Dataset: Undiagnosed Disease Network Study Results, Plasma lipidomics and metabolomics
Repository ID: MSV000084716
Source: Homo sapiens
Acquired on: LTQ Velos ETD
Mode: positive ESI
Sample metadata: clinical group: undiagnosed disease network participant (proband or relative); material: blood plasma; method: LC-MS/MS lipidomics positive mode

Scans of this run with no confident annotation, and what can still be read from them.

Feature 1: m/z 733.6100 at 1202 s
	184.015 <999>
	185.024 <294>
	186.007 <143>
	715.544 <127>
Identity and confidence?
Best ion formula, uncertain: C41H84N2O6P+. What was isolated is the M+2 isotope of that ion.

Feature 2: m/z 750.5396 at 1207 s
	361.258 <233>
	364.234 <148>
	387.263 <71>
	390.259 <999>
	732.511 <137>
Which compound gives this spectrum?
Composition C43H77NO7P+; not identified further. A better scan would help confirm this.

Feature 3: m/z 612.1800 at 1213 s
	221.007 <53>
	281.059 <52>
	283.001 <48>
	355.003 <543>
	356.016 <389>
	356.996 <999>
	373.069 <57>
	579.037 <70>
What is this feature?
Ranked ion formulas (unconfirmed): C29H30N3O12+ (86% of fragment height). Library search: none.

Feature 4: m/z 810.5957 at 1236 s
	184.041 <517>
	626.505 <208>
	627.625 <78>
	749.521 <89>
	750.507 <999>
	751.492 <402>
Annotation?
Composition C46H85NO8P+; not identified further. A better scan would help confirm this. Some main peaks are unassigned, so the spectrum may be mixed.

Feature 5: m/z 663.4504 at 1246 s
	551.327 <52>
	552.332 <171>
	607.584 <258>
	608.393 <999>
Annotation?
Composition C42H64O4P+; not identified further. A better scan would help confirm this.

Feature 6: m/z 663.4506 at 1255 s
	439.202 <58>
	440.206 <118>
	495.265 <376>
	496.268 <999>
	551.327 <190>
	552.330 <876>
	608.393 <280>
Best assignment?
Likely Tris(2,4-di-tert-butylphenyl)phosphate, CC(C)(C)c1ccc(OP(=O)(Oc2ccc(C(C)(C)C)cc2C(C)(C)C)Oc2ccc(C(C)(C)C)cc2C(C)(C)C)c(C(C)(C)C)c1 (C42H63O4P, [M+H]+). Some main peaks are unassigned, so the spectrum may be mixed.

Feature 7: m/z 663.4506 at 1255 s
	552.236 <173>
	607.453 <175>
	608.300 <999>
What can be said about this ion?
Composition C42H64O4P+; not identified further. A better scan would help confirm this. Some main peaks are unassigned, so the spectrum may be mixed.

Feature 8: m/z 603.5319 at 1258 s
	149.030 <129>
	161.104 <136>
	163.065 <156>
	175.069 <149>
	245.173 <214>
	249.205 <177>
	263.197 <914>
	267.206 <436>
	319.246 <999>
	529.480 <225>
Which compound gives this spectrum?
Composition C39H71O4+; not identified further. A better scan would help confirm this. Some main peaks are unassigned, so the spectrum may be mixed.

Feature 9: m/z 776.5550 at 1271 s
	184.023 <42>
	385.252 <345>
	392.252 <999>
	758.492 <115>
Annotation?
Composition C45H79NO7P+; not identified further. A better scan would help confirm this.

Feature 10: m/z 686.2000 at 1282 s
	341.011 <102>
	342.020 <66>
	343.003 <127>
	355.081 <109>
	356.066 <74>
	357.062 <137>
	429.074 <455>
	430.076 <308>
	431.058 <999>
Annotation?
Likely siloxane background ion. A better scan would help confirm this.

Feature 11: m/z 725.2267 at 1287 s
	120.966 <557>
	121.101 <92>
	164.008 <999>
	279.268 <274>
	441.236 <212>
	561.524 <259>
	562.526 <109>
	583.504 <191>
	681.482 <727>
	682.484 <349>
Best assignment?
Best ion formula, uncertain: C33H41O18+. A better scan would help confirm this. Some main peaks are unassigned, so the spectrum may be mixed.

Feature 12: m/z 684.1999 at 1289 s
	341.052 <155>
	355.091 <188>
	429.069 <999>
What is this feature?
Likely siloxane background ion. A better scan would help confirm this.

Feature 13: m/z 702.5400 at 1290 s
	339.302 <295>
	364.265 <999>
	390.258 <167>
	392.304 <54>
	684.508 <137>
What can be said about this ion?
Composition C39H77NO7P+; not identified further. A better scan would help confirm this.

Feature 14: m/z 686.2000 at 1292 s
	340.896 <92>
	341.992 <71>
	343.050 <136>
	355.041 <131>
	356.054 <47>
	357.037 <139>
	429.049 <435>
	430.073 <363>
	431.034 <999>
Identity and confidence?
Likely siloxane background ion. A better scan would help confirm this.

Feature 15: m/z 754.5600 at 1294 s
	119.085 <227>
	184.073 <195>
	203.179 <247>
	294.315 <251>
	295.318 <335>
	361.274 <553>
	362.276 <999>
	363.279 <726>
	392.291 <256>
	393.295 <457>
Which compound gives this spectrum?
Small ions: 119.085 C9H11+. Formula: undetermined. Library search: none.

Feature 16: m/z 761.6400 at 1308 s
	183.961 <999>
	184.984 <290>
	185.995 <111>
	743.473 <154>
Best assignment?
Best ion formula, uncertain: C43H88N2O6P+. What was isolated is the M+2 isotope of that ion.

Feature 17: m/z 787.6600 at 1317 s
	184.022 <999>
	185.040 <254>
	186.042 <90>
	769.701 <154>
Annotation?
Best ion formula, uncertain: C45H90N2O6P+. What was isolated is the M+2 isotope of that ion.

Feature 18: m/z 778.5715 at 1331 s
	387.253 <340> C24H35O4+
	392.246 <999> C23H37O3P+•
	420.264 <98> C24H39NO3P+
	653.530 <54>
	654.544 <61>
	734.494 <126>
	760.570 <126>
Which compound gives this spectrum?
Best ion formula, uncertain: C45H81NO7P+. A better scan would help confirm this.

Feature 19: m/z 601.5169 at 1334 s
	95.085 <169> C7H11+
	109.101 <127> C8H13+
	121.101 <90> C9H13+
	123.117 <77> C9H15+
	135.117 <88> C10H15+
	263.237 <124> C18H31O+
	265.252 <65> C18H33O+
	527.482 <93> C36H63O2+
	545.493 <157> C36H65O3+
	601.518 <999> C39H69O4+ (precursor)
Identity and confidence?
Best ion formula, uncertain: C39H69O4+.

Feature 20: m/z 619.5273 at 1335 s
	95.085 <300> C7H11+
	97.101 <194> C7H13+
	109.101 <249> C8H13+
	121.101 <179> C9H13+
	123.117 <174> C9H15+
	135.117 <163> C10H15+
	527.482 <708> C36H63O2+
	545.492 <720> C36H65O3+
	601.519 <462> C39H69O4+
	619.529 <999> C39H71O5+ (precursor)
What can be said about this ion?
Likely formula C39H70O5 ([M+H]+, ion C39H71O5+).

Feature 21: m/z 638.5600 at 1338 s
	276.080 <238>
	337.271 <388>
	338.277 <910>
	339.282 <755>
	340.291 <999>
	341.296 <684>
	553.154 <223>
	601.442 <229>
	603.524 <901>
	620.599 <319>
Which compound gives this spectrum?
Best ion formula, uncertain: C39H74NO5+. What was isolated is the M+2 isotope of that ion.

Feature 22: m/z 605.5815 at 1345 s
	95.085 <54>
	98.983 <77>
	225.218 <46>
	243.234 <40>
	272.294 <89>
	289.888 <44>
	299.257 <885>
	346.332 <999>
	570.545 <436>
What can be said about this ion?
Neutral losses: H2O + NH3 to 570.545. Small ions: 95.085 C7H11+. Formula: undetermined. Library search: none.

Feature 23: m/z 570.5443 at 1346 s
	95.085 <211> C7H11+
	97.101 <56> C7H13+
	109.101 <140> C8H13+
	121.101 <109> C9H13+
	123.117 <76> C9H15+
	135.117 <102> C10H15+
	225.221 <145> C15H29O+
	254.286 <77>
	272.296 <150>
	570.546 <999> C35H72NO4+ (precursor)
Annotation?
Best ion formula, uncertain: C35H72NO4+. A better scan would help confirm this.

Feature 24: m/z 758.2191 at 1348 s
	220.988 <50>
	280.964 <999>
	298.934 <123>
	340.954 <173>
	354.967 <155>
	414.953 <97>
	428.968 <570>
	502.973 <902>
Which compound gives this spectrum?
Likely siloxane background ion. A better scan would help confirm this.

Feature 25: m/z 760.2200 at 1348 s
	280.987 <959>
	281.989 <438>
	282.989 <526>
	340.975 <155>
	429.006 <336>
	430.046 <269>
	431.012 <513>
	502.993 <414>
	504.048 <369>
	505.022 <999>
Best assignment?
Likely siloxane background ion. A better scan would help confirm this.

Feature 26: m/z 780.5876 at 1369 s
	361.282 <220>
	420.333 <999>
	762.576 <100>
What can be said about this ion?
Best ion formula, uncertain: C45H83NO7P+.

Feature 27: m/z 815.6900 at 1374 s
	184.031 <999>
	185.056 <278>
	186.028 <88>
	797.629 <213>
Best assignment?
Best ion formula, uncertain: C47H94N2O6P+. What was isolated is the M+2 isotope of that ion.

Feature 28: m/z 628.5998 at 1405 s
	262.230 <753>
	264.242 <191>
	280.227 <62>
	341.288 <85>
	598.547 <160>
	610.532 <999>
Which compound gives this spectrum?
Composition C42H78NO2+; not identified further. A better scan would help confirm this. Some main peaks are unassigned, so the spectrum may be mixed.

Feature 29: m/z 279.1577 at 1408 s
	149.023 <999> C8H5O3+
Annotation?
Likely formula C16H22O4 ([M+H]+, ion C16H23O4+). Class: Benzene and substituted derivatives. A better scan would help confirm this.
Chance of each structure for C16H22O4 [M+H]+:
  Dibutyl phthalate, CCCCOC(=O)c1ccccc1C(=O)OCCCC: 0.21
  Diisobutyl phthalate, CC(C)COC(=O)c1ccccc1C(=O)OCC(C)C: 0.05
  Octyl hydrogen phthalate, CCCCCCCCOC(=O)c1ccccc1C(=O)O: 0.05
  none of these: 0.69

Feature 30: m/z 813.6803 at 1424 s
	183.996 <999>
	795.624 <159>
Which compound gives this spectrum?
Best ion formula, uncertain: C47H94N2O6P+. A better scan would help confirm this.
